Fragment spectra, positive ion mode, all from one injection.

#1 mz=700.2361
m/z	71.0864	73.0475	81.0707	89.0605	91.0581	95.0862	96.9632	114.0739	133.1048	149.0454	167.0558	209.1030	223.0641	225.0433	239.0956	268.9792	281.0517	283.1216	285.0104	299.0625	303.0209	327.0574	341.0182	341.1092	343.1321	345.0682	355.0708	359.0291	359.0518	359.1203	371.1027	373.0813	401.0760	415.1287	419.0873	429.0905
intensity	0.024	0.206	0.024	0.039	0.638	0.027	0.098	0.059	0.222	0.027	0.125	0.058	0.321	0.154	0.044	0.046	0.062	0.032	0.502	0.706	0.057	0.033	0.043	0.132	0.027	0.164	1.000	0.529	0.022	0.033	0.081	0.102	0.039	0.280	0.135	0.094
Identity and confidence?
Reads as siloxane background ion. Retention time: 558 s. Collision energy 27.5.

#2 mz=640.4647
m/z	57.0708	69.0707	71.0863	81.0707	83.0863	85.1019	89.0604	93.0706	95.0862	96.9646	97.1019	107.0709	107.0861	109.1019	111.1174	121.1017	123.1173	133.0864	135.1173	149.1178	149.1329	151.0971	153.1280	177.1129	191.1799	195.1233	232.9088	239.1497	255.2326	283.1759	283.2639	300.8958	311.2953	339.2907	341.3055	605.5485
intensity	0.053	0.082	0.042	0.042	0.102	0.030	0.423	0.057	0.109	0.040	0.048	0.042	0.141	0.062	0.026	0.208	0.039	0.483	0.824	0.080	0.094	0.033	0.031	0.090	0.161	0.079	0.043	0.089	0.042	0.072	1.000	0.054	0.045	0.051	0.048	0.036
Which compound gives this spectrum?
Tentative composition C32H66NO11+. The call may need more than this one scan. Retention time: 558 s. Collision energy 27.5.
Chance of each structure for C32H62O11 [M+NH4]+: CCCCCCCCC(=O)OCCOCCOCCOCCOCCOCCOCCOCCOC(=O)CCCCCC: 46%; other: 54%
Peak assignments: 57.0708 C4H9+; 69.0707 C5H9+; 71.0863 C5H11+; 81.0707 C6H9+; 83.0863 C6H11+; 89.0604 C4H9O2+; 93.0706 C7H9+; 95.0862 C7H11+; 97.1019 C7H13+; 107.0709 C4H11O3+; 107.0861 C8H11+; 109.1019 C8H13+; 133.0864 C6H13O3+; 177.1129 C8H17O4+; 191.1799 C14H23+; 195.1233 C8H19O5+; 239.1497 C10H23O6+; 255.2326 C16H31O2+; 283.1759 C12H27O7+; 283.2639 C18H35O2+; 311.2953 C20H39O2+; 339.2907 C21H39O3+

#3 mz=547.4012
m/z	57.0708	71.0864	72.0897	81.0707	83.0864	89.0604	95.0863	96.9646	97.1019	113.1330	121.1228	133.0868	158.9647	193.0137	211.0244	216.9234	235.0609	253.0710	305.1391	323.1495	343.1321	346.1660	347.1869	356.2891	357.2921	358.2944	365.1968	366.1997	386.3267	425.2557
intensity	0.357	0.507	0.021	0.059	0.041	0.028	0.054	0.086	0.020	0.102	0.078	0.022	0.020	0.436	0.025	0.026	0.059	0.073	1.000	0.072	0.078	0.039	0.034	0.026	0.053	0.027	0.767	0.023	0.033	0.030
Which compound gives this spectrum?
Likely Tris(2-ethylhexyl)trimellitate, CCCCC(CC)COC(=O)c1ccc(C(=O)OCC(CC)CCCC)c(C(=O)OCC(CC)CCCC)c1 or a close isomer (C33H54O6, [M+H]+). Class: Benzene and substituted derivatives. Retention time: 560 s. Collision energy 27.5.
Chance of each structure for C33H54O6 [M+H]+: Tris(2-ethylhexyl)trimellitate, CCCCC(CC)COC(=O)c1ccc(C(=O)OCC(CC)CCCC)c(C(=O)OCC(CC)CCCC)c1: 35%; trioctyl benzene-1,2,4-tricarboxylate, CCCCCCCCOC(=O)c1ccc(C(=O)OCCCCCCCC)c(C(=O)OCCCCCCCC)c1: 17%; tris(6-methylheptyl) benzene-1,2,4-tricarboxylate, CC(C)CCCCCOC(=O)c1ccc(C(=O)OCCCCCC(C)C)c(C(=O)OCCCCCC(C)C)c1: 12%; tris(6-methylheptyl) benzene-1,3,5-tricarboxylate, CC(C)CCCCCOC(=O)c1cc(C(=O)OCCCCCC(C)C)cc(C(=O)OCCCCCC(C)C)c1: 4%; other: 32%
Peak assignments: 57.0708 C4H9+; 71.0864 C5H11+; 81.0707 C6H9+; 83.0864 C6H11+; 95.0863 C7H11+; 113.1330 C8H17+; 193.0137 C9H5O5+; 235.0609 C12H11O5+; 305.1391 C17H21O5+; 365.1968 C20H29O6+

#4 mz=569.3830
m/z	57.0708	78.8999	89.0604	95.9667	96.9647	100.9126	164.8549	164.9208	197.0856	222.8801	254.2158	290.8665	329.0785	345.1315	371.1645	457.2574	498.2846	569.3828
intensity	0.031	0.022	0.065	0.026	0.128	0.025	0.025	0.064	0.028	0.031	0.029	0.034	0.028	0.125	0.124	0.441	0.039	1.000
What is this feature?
Likely Tris(2-ethylhexyl)trimellitate, CCCCC(CC)COC(=O)c1ccc(C(=O)OCC(CC)CCCC)c(C(=O)OCC(CC)CCCC)c1 or a close isomer (C33H54O6, [M+Na]+). Class: Benzene and substituted derivatives. Retention time: 560 s. Collision energy 27.5.
Chance of each structure for C33H54O6 [M+Na]+: Tris(2-ethylhexyl)trimellitate, CCCCC(CC)COC(=O)c1ccc(C(=O)OCC(CC)CCCC)c(C(=O)OCC(CC)CCCC)c1: 21%; trioctyl benzene-1,2,4-tricarboxylate, CCCCCCCCOC(=O)c1ccc(C(=O)OCCCCCCCC)c(C(=O)OCCCCCCCC)c1: 18%; tris(6-methylheptyl) benzene-1,3,5-tricarboxylate, CC(C)CCCCCOC(=O)c1cc(C(=O)OCCCCCC(C)C)cc(C(=O)OCCCCCC(C)C)c1: 6%; tris(2-ethylhexyl) benzene-1,3,5-tricarboxylate, CCCCC(CC)COC(=O)c1cc(C(=O)OCC(CC)CCCC)cc(C(=O)OCC(CC)CCCC)c1: 5%; trioctyl benzene-1,3,5-tricarboxylate, CCCCCCCCOC(=O)c1cc(C(=O)OCCCCCCCC)cc(C(=O)OCCCCCCCC)c1: 3%; other: 47%
Peak assignments: 57.0708 C4H9+; 457.2574 C25H38NaO6+; 569.3828 precursor

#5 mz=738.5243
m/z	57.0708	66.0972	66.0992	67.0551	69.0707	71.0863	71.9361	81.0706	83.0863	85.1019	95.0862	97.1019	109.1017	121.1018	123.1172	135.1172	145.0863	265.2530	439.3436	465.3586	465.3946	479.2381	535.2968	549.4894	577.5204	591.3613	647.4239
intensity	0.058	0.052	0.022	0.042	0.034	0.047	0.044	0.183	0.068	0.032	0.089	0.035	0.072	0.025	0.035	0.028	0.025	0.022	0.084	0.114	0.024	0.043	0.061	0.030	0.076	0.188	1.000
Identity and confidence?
Fragments with one fitting formula: 109.1017 C8H13+, 95.0862 C7H11+, 83.0863 C6H11+, 81.0706 C6H9+. Retention time: 562 s. Collision energy 27.5.

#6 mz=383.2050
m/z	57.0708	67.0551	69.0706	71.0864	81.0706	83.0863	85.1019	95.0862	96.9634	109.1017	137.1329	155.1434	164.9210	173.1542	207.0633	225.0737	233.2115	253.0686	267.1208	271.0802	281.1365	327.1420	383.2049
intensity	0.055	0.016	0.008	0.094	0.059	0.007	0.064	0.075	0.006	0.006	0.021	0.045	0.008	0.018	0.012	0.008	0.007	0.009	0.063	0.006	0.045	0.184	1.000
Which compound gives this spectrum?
The ion is C18H32NaO7+. Class: Carboxylic acids and derivatives. Retention time: 563 s. Collision energy 27.5.
Peak assignments: 57.0708 C4H9+; 67.0551 C5H7+; 69.0706 C5H9+; 71.0864 C5H11+; 81.0706 C6H9+; 85.1019 C6H13+; 95.0862 C7H11+; 155.1434 C10H19O+; 173.1542 C10H21O2+; 207.0633 C9H12NaO4+; 225.0737 C9H14NaO5+; 267.1208 C12H20NaO5+; 281.1365 C13H22NaO5+; 383.2049 precursor

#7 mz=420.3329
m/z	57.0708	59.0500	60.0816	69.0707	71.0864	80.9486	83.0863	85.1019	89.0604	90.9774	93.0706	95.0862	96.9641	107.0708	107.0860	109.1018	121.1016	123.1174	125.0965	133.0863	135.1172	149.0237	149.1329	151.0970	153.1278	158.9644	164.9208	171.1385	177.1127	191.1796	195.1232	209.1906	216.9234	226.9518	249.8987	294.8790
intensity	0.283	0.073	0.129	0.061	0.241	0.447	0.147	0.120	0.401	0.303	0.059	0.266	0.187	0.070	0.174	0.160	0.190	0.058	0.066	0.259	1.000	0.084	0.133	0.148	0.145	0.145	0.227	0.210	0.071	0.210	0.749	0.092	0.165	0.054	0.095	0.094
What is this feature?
Tentative composition C22H46NO6+. Retention time: 565 s. Collision energy 27.5.
Peak assignments: 57.0708 C4H9+; 59.0500 C3H7O+; 69.0707 C5H9+; 71.0864 C5H11+; 83.0863 C6H11+; 85.1019 C6H13+; 93.0706 C7H9+; 95.0862 C7H11+; 107.0708 C4H11O3+; 107.0860 C8H11+; 109.1018 C8H13+; 125.0965 C8H13O+; 151.0970 C6H15O4+; 153.1278 C10H17O+; 171.1385 C10H19O2+; 191.1796 C14H23+; 195.1232 C8H19O5+; 209.1906 C14H25O+

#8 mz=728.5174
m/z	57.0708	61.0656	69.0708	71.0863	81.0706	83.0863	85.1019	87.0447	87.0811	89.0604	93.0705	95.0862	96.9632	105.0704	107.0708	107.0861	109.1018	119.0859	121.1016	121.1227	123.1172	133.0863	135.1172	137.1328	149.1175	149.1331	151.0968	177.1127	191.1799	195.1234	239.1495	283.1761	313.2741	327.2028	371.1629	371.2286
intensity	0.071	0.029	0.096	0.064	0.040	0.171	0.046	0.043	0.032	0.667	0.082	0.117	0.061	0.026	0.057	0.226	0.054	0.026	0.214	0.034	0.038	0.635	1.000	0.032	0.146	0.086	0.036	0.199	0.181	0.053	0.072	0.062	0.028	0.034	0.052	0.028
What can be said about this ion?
Tentative composition C36H74NO13+. The call may need more than this one scan. Retention time: 565 s. Collision energy 27.5.
Chance of each structure for C36H70O13 [M+NH4]+: CCCCCCCCCC(=O)OCCOCCOCCOCCOCCOCCOCCOCCOCCOCCOC(=O)CCCCC: 12%; CCCCC(CC)C(=O)OCCOCCOCCOCCOCCOCCOCCOCCOCCOCCOC(=O)C(CC)CCCC: 8%; CCCCCCCC(=O)OCCOCCOCCOCCOCCOCCOCCOCCOCCOCCOC(=O)C(CC)CCCC: 4%; other: 76%
Peak assignments: 57.0708 C4H9+; 69.0708 C5H9+; 71.0863 C5H11+; 81.0706 C6H9+; 83.0863 C6H11+; 85.1019 C6H13+; 87.0447 C4H7O2+; 89.0604 C4H9O2+; 93.0705 C7H9+; 95.0862 C7H11+; 107.0708 C4H11O3+; 107.0861 C8H11+; 109.1018 C8H13+; 133.0863 C6H13O3+; 177.1127 C8H17O4+; 191.1799 C14H23+; 195.1234 C8H19O5+; 239.1495 C10H23O6+; 283.1761 C12H27O7+

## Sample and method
Source: Homo sapiens
Mass spectrometer: Thermo Q Exactive Orbitrap
Clinical group: healthy
Material: adipose tissue
Extract: hexane phase (neutral lipids)
Run details: extraction phase: HEX; sample source: Abdominal WAT; chromatography: Reversed phase; Thermo Accucore C18 (150 x 2.1mm,2.6um)
Dataset: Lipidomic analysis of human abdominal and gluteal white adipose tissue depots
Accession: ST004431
